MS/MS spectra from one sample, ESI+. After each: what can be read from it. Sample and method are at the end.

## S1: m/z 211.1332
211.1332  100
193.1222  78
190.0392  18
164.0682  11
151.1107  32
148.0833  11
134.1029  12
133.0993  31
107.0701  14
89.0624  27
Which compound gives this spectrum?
Ion formula C12H19O3+; adduct and structure open. Observed at 2.4 min.

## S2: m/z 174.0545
150.9687  7
147.0632  8
146.0603  100 "C9H8NO+ (loss of CO)"
134.0506  5
132.9565  5
132.0439  13 "C8H6NO+ (loss of C2H2O)"
128.0474  15
116.0699  8
112.9817  5
94.0639  5
What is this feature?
Likely formula C10H7NO2 ([M+H]+, ion C10H8NO2+). A better scan would help confirm this. (p = 0.92). Observed at 2.4 min.

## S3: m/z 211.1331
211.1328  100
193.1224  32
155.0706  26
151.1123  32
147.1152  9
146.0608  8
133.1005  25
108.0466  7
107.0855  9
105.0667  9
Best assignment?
Losses from the precursor: H2O to 193.1224, C4H8 to 155.0706, C2H4O2 to 151.1123. By mass alone: 155.0706 C8H11O3+, 151.1123 C10H15O+, 107.0855 C8H11+. Observed at 2.5 min.

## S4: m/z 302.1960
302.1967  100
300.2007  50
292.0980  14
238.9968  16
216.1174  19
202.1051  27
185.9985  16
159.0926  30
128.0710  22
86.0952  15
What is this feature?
By mass alone: 128.0710 C6H10NO2+. Observed at 2.5 min.

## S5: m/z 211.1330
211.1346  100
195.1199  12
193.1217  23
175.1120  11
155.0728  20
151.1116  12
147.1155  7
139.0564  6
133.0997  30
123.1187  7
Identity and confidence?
Losses from the precursor: H2O to 193.1217, 2 H2O to 175.1120, C2H4O2 to 151.1116. By mass alone: 151.1116 C10H15O+. Observed at 2.5 min.

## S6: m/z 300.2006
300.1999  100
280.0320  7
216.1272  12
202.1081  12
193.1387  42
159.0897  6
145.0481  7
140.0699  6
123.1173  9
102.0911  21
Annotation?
By mass alone: 123.1173 C9H15+, 102.0911 C5H12NO+. Observed at 2.5 min.

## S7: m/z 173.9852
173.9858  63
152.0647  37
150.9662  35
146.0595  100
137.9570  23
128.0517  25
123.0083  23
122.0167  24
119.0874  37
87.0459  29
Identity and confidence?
Likely inorganic or metal-containing ion. A better scan would help confirm this. (p = 0.57). Observed at 2.5 min.

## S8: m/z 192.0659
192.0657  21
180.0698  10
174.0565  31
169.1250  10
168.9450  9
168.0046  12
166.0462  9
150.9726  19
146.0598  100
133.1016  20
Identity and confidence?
Ion formula C10H10NO3+; adduct and structure open. A better scan would help confirm this. Observed at 2.5 min.

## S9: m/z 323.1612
323.1622  30 "C16H23N2O5+ (precursor)"
321.1701  20
321.1288  19
310.1788  19
304.1438  19
181.0977  34 "C9H13N2O2+"
163.0854  21
129.1001  19
124.0750  100 "C7H10NO+"
120.0811  19 "C8H10N+"
Which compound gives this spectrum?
Ion formula probably C16H23N2O5+. A better scan would help confirm this. (p = 0.62). Observed at 2.5 min.

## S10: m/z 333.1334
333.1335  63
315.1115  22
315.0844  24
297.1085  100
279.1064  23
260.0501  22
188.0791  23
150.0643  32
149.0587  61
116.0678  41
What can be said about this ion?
Ion formula probably C18H21O6+. A better scan would help confirm this. Some main peaks are unassigned, so the spectrum may be mixed. Observed at 2.5 min.

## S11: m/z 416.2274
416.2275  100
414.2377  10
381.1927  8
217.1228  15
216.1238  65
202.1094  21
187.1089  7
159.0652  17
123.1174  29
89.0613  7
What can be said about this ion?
By mass alone: 159.0652 C7H11O4+, 123.1174 C9H15+. Observed at 2.5 min.

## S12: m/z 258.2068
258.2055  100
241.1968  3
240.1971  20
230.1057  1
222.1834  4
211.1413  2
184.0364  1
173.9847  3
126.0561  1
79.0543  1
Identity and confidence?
Ion formula C14H28NO3+; adduct and structure open. A better scan would help confirm this. Observed at 2.5 min.

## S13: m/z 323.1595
323.1615  30 "C16H23N2O5+ (precursor)"
260.1316  8
256.8194  7
249.1637  6
181.0964  19 "C9H13N2O2+"
178.0935  6
176.0761  6
142.1021  6
135.0844  6
124.0759  100 "C7H10NO+"
Best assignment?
Ion formula probably C16H23N2O5+. (p = 0.57). Observed at 2.5 min.

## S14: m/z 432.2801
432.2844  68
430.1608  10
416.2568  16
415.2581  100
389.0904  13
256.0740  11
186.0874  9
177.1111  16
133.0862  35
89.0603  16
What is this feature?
By mass alone: 133.0862 C6H13O3+, 89.0603 C4H9O2+. Often a marker: 133.0862 (polyethylene glycol unit), 89.0603 (polyethylene glycol unit); isomers are possible. Observed at 2.5 min.

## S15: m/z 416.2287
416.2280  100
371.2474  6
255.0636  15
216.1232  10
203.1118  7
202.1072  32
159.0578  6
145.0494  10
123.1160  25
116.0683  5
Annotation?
By mass alone: 145.0494 C6H9O4+. Observed at 2.5 min.

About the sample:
Source: Mus musculus
Acquired on: maXis
Study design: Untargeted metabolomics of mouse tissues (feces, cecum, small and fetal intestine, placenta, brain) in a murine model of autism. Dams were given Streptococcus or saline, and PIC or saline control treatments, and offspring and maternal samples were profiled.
Data set: CalTech murine model autism study
Tags: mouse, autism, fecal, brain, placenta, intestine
